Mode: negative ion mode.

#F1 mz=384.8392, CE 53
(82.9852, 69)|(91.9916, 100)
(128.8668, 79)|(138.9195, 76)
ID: Reads as inorganic or metal-containing ion. Confidence 0.65. Elutes at 10.8 min.

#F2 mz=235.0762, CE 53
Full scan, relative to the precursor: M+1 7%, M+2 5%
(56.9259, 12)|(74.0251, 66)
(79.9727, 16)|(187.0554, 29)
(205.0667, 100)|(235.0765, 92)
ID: Losses from the precursor: CH2O to 205.0667. By mass alone: 74.0251 C2H4NO2-. Elutes at 11.1 min.

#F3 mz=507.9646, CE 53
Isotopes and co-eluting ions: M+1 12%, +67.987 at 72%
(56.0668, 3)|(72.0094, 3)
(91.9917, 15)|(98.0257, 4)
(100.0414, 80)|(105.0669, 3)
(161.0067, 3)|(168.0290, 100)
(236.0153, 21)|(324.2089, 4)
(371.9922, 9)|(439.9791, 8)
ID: Reads as salt cluster ion (C10H12NO14Na6-). Confidence 0.57. Elutes at 11.6 min.

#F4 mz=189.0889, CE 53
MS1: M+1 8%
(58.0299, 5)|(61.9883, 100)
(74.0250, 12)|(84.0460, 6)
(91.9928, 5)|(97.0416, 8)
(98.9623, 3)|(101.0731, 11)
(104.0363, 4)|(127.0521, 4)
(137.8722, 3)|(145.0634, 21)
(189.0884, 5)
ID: By mass alone: 84.0460 C4H6NO-, 74.0250 C2H4NO2-. Elutes at 12.0 min.

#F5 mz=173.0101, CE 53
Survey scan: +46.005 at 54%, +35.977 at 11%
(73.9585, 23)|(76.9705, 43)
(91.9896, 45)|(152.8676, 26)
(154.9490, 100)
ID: Reads as inorganic or metal-containing ion. Confidence 0.65. Elutes at 12.5 min.

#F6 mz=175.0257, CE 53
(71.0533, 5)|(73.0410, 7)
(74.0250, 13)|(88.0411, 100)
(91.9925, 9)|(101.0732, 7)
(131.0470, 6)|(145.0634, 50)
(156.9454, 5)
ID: Not annotated. The spectrum may be mixed. Elutes at 12.5 min.

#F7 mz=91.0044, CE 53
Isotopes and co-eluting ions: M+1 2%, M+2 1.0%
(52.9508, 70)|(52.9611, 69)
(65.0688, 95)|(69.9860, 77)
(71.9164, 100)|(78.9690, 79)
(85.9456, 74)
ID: Reads as inorganic or metal-containing ion. Confidence 0.65. Elutes at 12.7 min.

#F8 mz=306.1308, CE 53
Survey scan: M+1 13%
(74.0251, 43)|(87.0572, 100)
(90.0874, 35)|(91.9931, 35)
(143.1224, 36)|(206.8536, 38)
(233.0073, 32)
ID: Best ion formula, uncertain: C11H20N3O7-. This ion alone may not settle the call. Some main peaks are unassigned, so the spectrum may be mixed. Elutes at 13.3 min.

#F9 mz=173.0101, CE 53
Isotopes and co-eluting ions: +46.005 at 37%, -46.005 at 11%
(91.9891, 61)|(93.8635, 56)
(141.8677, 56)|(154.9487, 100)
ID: Reads as inorganic or metal-containing ion. Confidence 0.65. Elutes at 14.3 min.

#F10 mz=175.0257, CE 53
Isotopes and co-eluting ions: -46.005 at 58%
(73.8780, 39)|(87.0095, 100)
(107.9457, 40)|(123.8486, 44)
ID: Reads as inorganic or metal-containing ion. Confidence 0.65. Elutes at 15.0 min.

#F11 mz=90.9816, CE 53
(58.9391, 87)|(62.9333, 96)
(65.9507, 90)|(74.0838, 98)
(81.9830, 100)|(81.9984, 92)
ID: Reads as inorganic or metal-containing ion. Confidence 0.65. The spectrum may be mixed. Elutes at 15.2 min.

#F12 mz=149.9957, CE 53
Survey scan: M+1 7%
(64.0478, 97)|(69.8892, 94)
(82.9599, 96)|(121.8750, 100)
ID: Reads as inorganic or metal-containing ion. Confidence 0.65. Elutes at 15.7 min.

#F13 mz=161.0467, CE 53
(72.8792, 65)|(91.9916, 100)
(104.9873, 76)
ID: Best ion formula, uncertain: C7H5N4O-. This ion alone may not settle the call. The spectrum may be mixed. Elutes at 15.9 min.

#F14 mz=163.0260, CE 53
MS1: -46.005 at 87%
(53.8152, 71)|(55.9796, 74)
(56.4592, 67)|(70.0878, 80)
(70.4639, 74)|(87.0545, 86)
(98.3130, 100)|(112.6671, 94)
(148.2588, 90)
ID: Best ion formula, uncertain: C6H3N4O2-. Some main peaks are unassigned, so the spectrum may be mixed. Elutes at 16.5 min.

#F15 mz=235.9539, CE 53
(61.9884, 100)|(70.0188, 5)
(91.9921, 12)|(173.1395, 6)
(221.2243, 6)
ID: Candidate ion formulas, none certain: C5H3ClN3O4S- (score 0.09, explains 65%). Elutes at 17.2 min.

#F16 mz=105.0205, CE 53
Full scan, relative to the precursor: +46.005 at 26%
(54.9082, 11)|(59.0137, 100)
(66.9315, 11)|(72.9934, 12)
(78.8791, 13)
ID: Losses from the precursor: CH4O to 72.9934. By mass alone: 72.9934 C2HO3-, 59.0137 C2H3O2-. Elutes at 18.7 min.

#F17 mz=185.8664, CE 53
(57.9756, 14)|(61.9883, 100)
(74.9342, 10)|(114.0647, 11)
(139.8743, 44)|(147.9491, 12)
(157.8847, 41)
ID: Reads as inorganic or metal-containing ion. This scan alone may not settle the call. Confidence 0.78. Elutes at 19.5 min.

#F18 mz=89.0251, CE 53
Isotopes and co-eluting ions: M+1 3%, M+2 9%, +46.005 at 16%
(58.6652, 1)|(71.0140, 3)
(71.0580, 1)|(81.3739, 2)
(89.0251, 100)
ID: Likely formula C3H6O3 ([M-H]-, ion C3H5O3-). Elutes at 20.1 min.

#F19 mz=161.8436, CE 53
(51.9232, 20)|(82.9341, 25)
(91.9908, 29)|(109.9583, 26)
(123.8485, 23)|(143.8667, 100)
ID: Reads as inorganic or metal-containing ion. Confidence 0.65. The spectrum may be mixed. Elutes at 21.4 min.

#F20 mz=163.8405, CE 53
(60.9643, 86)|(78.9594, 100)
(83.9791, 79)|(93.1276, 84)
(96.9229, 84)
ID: Reads as inorganic or metal-containing ion. Confidence 0.65. The spectrum may be mixed. Elutes at 21.8 min.

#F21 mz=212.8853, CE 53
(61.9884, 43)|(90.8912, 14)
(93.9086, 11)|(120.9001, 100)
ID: Reads as inorganic or metal-containing ion. Confidence 0.65. Elutes at 24.1 min.

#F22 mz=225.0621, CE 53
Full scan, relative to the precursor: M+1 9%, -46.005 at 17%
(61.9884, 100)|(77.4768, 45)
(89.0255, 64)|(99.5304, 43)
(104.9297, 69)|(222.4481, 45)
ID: Best ion formula, uncertain: C7H13O8-. This ion alone may not settle the call. Some main peaks are unassigned, so the spectrum may be mixed. Elutes at 24.5 min.

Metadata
Sample origin: Mus musculus
Acquired on: Thermo Q Exactive Orbitrap
Study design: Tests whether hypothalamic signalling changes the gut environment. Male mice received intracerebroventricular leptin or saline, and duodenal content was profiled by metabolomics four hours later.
Run details: time: 4 h after injection; treatment: vehicle (saline); material: duodenum intestinal content; sample source: Intestinal content; chromatography: HILIC; Merck SeQuant ZIC-HILIC (150 x 2.1 mm, 5 µm)
Data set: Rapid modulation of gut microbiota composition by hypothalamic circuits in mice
